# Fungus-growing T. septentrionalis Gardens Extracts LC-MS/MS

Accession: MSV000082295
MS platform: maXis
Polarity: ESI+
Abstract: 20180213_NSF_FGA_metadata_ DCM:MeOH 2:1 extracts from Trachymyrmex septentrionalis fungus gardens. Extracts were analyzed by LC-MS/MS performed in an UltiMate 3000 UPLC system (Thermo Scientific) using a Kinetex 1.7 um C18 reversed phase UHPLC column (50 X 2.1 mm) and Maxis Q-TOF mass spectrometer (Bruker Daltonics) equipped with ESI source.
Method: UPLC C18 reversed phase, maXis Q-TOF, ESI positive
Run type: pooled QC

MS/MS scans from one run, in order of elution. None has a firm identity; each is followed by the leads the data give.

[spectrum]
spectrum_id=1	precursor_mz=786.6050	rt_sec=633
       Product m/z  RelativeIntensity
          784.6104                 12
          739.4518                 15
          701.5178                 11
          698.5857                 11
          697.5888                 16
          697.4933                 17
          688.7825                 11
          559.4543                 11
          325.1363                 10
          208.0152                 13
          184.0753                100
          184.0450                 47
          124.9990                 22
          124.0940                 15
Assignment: Tentative composition C44H85NO8P+. This scan alone may not settle the call.
Annotated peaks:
  m/z 124.9990 C2H6O4P+
  m/z 184.0753 C12H10NO+
  m/z 208.0152 C9H7NO3P+
  m/z 697.5888 C42H82O5P+ (loss of C2H3NO3)
  m/z 698.5857 C41H81NO5P+ (loss of C3H4O3)
  m/z 701.5178 C39H74O8P+ (loss of C5H11N)

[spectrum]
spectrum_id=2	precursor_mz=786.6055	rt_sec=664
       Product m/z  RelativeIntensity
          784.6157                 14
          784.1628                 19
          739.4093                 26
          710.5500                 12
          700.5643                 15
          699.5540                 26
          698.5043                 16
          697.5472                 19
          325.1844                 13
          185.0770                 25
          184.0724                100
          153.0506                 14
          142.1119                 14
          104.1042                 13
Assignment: Tentative composition C44H85NO8P+. This scan alone may not settle the call.

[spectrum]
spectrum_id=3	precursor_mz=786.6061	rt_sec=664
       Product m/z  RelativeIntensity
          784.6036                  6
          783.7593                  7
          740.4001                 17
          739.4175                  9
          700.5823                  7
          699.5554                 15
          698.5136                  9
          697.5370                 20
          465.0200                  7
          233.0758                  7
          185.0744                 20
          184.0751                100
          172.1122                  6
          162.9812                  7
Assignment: Tentative composition C44H85NO8P+. This scan alone may not settle the call.
Annotated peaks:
  m/z 172.1122 C12H14N+
  m/z 184.0751 C12H10NO+
  m/z 697.5370 C44H74O4P+ (loss of H11NO4)
  m/z 698.5136 C39H73NO7P+ (loss of C5H12O)

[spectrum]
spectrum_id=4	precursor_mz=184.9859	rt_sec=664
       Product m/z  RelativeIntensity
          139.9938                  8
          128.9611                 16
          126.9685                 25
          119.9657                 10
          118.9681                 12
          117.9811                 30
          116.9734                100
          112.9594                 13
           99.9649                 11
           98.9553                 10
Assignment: Reads as inorganic or metal-containing ion.

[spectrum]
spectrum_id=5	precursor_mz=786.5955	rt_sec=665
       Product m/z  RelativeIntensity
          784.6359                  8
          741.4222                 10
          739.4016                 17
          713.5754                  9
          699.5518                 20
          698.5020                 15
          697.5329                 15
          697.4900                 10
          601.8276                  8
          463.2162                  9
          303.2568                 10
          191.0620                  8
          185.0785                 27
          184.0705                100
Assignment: Tentative composition C44H85NO8P+.

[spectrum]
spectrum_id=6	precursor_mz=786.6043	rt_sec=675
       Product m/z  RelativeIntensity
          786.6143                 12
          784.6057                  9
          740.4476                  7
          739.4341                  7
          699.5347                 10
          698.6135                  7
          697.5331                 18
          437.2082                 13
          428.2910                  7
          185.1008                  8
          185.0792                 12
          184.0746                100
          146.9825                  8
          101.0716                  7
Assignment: Tentative composition C44H85NO8P+.
Annotated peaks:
  m/z 428.2910 C23H43NO4P+
  m/z 697.5331 C44H74O4P+ (loss of H11NO4)
  m/z 699.5347 C40H76O7P+ (loss of C4H9NO)

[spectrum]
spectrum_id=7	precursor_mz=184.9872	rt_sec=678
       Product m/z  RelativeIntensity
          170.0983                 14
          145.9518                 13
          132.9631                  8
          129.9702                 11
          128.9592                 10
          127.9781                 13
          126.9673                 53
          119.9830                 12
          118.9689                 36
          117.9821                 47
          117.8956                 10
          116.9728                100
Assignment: Reads as inorganic or metal-containing ion.

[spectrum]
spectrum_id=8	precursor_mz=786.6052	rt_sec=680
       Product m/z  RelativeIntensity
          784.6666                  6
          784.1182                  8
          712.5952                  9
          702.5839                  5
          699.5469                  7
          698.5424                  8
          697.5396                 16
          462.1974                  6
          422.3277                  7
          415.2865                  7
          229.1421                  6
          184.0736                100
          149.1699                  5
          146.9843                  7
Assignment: Tentative composition C44H85NO8P+. This scan alone may not settle the call.
Annotated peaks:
  m/z 146.9843 C4H4O4P+
  m/z 184.0736 C5H15NO4P+
  m/z 229.1421 C12H21O4+
  m/z 415.2865 C26H39O4+
  m/z 422.3277 C25H44NO4+
  m/z 697.5396 C40H76NO6P+•
  m/z 712.5952 C42H83NO5P+ (loss of C2H2O3)

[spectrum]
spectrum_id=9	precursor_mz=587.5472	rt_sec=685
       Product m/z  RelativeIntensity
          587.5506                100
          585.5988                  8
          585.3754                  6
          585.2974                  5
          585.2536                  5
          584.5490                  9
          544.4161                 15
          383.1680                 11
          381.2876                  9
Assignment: Composition C36H72N2NaO2+; not identified further. Another ion of the same compound would help confirm this.

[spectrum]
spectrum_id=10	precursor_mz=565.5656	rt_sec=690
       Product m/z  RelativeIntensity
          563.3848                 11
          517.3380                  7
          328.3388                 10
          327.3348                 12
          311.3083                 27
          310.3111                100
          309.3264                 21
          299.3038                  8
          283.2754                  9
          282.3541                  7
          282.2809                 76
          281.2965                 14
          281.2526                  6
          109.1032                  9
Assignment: [M+H]+ of C36H72N2O2; probably N-[2-(hexadecanoylamino)ethyl]octadecanamide, CCCCCCCCCCCCCCCCCC(=O)NCCNC(=O)CCCCCCCCCCCCCCC or a near isomer.
Annotated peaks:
  m/z 281.2965 C18H37N2+
  m/z 282.2809 C18H36NO+
  m/z 283.2754 C17H35N2O+
  m/z 299.3038 C18H39N2O+
  m/z 309.3264 C20H41N2+
  m/z 310.3111 C20H40NO+
  m/z 311.3083 C19H39N2O+
  m/z 327.3348 C20H43N2O+
Structure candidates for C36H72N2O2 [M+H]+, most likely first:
  N-[2-(hexadecanoylamino)ethyl]octadecanamide, CCCCCCCCCCCCCCCCCC(=O)NCCNC(=O)CCCCCCCCCCCCCCC: 71%
  something else: 29%

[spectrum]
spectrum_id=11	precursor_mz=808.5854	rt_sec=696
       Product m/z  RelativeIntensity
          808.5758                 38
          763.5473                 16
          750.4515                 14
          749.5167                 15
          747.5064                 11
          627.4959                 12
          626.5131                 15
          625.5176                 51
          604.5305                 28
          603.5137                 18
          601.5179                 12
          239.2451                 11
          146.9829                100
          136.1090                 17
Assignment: Tentative composition C46H83NO8P+.
Annotated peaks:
  m/z 601.5179 C39H69O4+
  m/z 603.5137 C35H72O5P+
  m/z 604.5305 C38H70NO4+
  m/z 749.5167 C43H74O8P+ (loss of C3H9N)
  m/z 763.5473 C44H78NO7P+•

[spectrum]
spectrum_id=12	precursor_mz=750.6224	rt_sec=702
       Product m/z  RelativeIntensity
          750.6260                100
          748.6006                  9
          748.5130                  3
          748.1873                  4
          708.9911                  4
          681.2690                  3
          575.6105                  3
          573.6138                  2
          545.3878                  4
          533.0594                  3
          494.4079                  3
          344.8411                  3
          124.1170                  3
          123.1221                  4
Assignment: Tentative composition C45H84NO7+.

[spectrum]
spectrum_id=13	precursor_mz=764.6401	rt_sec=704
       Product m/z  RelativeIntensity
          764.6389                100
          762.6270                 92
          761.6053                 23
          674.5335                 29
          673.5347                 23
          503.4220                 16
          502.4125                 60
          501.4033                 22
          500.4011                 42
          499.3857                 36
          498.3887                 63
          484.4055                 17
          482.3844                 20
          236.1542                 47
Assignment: Tentative composition C46H86NO7+.

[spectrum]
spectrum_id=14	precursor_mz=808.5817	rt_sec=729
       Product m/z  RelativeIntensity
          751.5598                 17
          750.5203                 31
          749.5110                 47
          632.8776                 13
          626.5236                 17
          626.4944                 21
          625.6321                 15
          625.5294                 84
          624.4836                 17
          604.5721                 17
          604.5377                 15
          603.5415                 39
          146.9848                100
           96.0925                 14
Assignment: Likely the lipid PC 36:2 (C44H84NO8P, [M+Na]+).
Annotated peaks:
  m/z 146.9848 C4H4O4P+
  m/z 749.5110 C41H75NaO8P+ (loss of C3H9N)
  m/z 750.5203 C41H76NaO8P+•

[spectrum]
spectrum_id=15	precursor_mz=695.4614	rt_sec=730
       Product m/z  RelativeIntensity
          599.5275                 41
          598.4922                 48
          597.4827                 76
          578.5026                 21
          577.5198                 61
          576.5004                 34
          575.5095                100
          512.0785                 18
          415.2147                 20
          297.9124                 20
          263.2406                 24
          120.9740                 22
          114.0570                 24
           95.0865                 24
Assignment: Tentative composition C37H69NaO8P+.
